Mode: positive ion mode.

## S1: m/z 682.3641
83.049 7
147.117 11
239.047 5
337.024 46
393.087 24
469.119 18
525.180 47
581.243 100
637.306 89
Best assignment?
Precursor loses C2H7N to 637.306. Small ions: 147.117 C11H15+, 83.049 C5H7O+. Ranked ion formulas (unconfirmed): C44H48N3O4+, score 0.09. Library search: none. tR 6.3 min.

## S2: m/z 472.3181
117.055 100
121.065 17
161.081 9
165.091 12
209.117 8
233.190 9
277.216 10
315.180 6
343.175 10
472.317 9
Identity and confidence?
Small ions: 121.065 C8H9O+, 117.055 C5H9O3+. Ranked ion formulas (unconfirmed): C25H47NO5P+, score 0.13. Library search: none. tR 6.3 min.

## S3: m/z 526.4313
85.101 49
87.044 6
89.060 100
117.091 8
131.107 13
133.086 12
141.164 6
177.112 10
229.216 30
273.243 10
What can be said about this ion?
[M+NH4]+ of C27H56O8; a weak lead is CCCCCCCCCCOCCOCCOCCOCCOCCOCCOCCOC(C)C or something close to it. Class: Organooxygen compounds. tR 6.3 min.
Ranked candidates for C27H56O8 [M+NH4]+: CCCCCCCCCCOCCOCCOCCOCCOCCOCCOCCOC(C)C 0.13; other 0.87

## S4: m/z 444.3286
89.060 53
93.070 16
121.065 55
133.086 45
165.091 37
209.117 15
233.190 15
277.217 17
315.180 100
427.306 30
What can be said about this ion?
Small ions: 133.086 C6H13O3+, 121.065 C8H9O+, 93.070 C7H9+, 89.060 C4H9O2+. Commonly read as 133.086 (polyethylene glycol unit), 89.060 (polyethylene glycol unit), though other structures fit. No formula scored well. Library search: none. tR 6.4 min.

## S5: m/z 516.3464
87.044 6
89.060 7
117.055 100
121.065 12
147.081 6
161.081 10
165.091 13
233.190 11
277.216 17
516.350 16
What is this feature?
Small ions: 121.065 C8H9O+, 117.055 C5H9O3+, 89.060 C4H9O2+, 87.044 C4H7O2+. Ranked ion formulas (unconfirmed): C27H51NO6P+, score 0.35. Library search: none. tR 6.4 min.

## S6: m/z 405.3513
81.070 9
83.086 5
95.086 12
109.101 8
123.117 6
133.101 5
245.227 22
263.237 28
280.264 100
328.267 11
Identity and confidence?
Small ions: 133.101 C10H13+, 123.117 C9H15+, 109.101 C8H13+, 95.086 C7H11+, 81.070 C6H9+. No formula scored well. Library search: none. tR 6.4 min.

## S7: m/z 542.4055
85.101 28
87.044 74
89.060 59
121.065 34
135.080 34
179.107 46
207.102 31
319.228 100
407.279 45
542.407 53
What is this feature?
Small ions: 135.080 C9H11O+, 89.060 C4H9O2+, 87.044 C4H7O2+, 85.101 C6H13+. Commonly read as 89.060 (polyethylene glycol unit), though other structures fit. No formula scored well. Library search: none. tR 6.5 min.

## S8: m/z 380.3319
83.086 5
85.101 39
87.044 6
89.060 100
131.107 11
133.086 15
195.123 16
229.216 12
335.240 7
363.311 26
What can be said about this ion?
Small ions: 133.086 C6H13O3+, 131.107 C7H15O2+, 89.060 C4H9O2+, 87.044 C4H7O2+, 85.101 C6H13+. Commonly read as 133.086 (polyethylene glycol unit), 89.060 (polyethylene glycol unit), though other structures fit. No formula scored well. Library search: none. tR 6.5 min.

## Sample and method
Source given for the study: environmental samples
Acquired on: Q Exactive
Study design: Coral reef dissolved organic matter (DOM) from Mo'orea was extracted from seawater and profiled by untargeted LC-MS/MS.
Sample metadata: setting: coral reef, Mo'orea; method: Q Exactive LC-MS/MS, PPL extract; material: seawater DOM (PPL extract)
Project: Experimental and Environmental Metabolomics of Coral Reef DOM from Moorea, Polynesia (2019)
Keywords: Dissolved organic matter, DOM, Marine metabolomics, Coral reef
